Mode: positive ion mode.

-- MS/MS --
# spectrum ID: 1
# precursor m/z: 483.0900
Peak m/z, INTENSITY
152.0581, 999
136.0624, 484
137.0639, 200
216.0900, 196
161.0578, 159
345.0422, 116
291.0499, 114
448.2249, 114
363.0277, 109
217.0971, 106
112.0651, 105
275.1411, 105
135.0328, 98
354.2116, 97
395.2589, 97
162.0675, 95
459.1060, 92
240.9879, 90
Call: No confident match or formula. It comes off at 2.6 min.

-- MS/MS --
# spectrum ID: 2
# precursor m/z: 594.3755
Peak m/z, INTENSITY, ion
184.0727, 999, 
86.0973, 222, C5H12N+
185.0767, 175, 
245.1375, 164, C12H21O5+
314.2888, 153, 
181.0300, 146, 
388.2241, 142, C19H35NO5P+
498.2928, 140, 
531.3721, 120, 
350.0449, 113, 
293.2106, 111, C18H29O3+
184.1081, 109, C6H19NO3P+
301.0768, 109, 
465.1396, 109, 
469.3295, 107, C23H50O7P+
242.2856, 104, 
318.2092, 104, 
356.1446, 104, C13H27NO8P+
Call: Ion formula probably C29H57NO9P+. Estimated probability 0.54. It comes off at 7.2 min.

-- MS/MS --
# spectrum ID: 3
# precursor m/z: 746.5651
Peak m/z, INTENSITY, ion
184.0749, 999, 
603.5380, 326, 
603.5972, 227, 
606.5574, 186, C35H77NO4P+
744.5790, 177, 
104.1076, 162, C5H14NO+
168.0686, 142, 
255.1344, 142, C10H24O5P+
277.2319, 142, 
373.1642, 140, 
184.0082, 129, 
536.0236, 129, 
224.0969, 127, 
313.2921, 125, 
322.2784, 125, 
357.2481, 125, 
311.3178, 122, 
638.6292, 122, 
Call: Ion formula probably C41H81NO8P+. Class: Glycerophospholipids. Estimated probability 0.74. It comes off at 7.2 min.

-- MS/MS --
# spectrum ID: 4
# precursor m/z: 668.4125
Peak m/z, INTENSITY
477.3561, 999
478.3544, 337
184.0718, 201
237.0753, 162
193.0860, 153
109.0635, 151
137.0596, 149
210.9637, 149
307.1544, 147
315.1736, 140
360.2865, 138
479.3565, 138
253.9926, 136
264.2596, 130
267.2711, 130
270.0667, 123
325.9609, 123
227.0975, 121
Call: Ranked ion formulas (unconfirmed): C32H63NO11P+ (83% of fragment height). It comes off at 7.7 min.

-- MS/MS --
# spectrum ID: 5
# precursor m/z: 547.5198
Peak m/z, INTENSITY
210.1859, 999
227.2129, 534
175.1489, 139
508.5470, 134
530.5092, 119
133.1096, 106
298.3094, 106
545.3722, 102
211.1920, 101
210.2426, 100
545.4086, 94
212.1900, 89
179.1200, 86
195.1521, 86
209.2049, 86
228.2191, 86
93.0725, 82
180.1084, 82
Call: Ranked ion formulas (unconfirmed): C35H67N2O2+ (50% of fragment height). It comes off at 10.2 min.

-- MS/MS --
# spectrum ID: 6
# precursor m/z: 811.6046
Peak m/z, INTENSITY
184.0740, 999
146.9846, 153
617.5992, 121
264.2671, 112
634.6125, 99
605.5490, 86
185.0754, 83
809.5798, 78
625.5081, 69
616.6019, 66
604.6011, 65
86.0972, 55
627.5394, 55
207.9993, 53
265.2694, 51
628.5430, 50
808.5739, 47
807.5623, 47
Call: A weak lead: PC 38:4, C46H84NO8P, [M+H]+. What was isolated is the M+1 isotope of that ion. Estimated probability 0.62. It comes off at 10.4 min.

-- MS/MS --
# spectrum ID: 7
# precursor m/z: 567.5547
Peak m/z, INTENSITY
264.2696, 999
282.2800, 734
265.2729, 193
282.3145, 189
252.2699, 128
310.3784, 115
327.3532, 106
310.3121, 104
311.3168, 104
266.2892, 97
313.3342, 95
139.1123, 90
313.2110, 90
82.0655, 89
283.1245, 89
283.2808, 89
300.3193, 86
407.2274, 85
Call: A weak lead: Cer 36:1;O2, C36H71NO3, [M+H]+. What was isolated is the M+1 isotope of that ion. Estimated probability 0.52. It comes off at 11.2 min.

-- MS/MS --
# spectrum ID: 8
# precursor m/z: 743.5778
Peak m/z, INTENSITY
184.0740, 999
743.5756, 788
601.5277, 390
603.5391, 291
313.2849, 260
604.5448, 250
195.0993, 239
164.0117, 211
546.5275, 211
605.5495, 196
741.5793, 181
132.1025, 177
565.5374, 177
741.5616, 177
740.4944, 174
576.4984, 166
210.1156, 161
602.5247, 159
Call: Low-mass fragments fit 132.1025 C6H14NO2+. It comes off at 11.8 min.

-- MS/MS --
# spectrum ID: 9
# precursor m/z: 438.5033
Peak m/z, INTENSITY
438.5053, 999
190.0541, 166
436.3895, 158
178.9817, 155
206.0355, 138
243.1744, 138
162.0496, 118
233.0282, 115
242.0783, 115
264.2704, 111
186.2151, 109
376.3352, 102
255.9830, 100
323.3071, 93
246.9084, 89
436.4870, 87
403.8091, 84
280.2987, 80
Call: Ion formula probably C30H64N+. This scan alone may not settle the call. It comes off at 12.0 min.

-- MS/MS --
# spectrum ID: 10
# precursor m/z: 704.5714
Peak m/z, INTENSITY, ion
184.0752, 999, 
185.0775, 154, 
166.1033, 101, 
357.0005, 101, 
702.5980, 96, 
152.0073, 91, 
166.0623, 91, C5H13NO3P+
434.9583, 90, 
701.3340, 88, 
560.5174, 86, 
520.5021, 84, 
644.5461, 81, C36H75N3O4P+
117.0971, 80, 
168.0278, 78, 
639.4795, 78, 
247.2367, 76, C13H31N2O2+
573.5270, 76, 
167.0988, 74, 
Call: A weak lead: SM 33:2;O2, C38H75N2O6P, [M+NH4]+. Estimated probability 0.57. It comes off at 12.6 min.

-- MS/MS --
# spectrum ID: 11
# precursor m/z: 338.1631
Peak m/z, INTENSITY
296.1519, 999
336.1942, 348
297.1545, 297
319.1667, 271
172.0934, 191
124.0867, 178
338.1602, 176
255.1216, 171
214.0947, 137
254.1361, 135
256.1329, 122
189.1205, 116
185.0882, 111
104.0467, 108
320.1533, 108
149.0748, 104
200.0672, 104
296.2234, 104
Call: Losses from the precursor: H2O to 320.1533, C2H2O to 296.1519. It comes off at 13.3 min.

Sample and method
Organism listed for the study: Homo sapiens
MS platform: maXis
Study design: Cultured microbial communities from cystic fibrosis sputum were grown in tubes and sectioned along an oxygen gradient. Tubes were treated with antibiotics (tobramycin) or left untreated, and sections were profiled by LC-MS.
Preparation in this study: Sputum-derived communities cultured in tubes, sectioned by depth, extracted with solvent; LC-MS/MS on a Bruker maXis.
Run details: material: sputum culture section
Project: 3D WinCF Tubes
Repository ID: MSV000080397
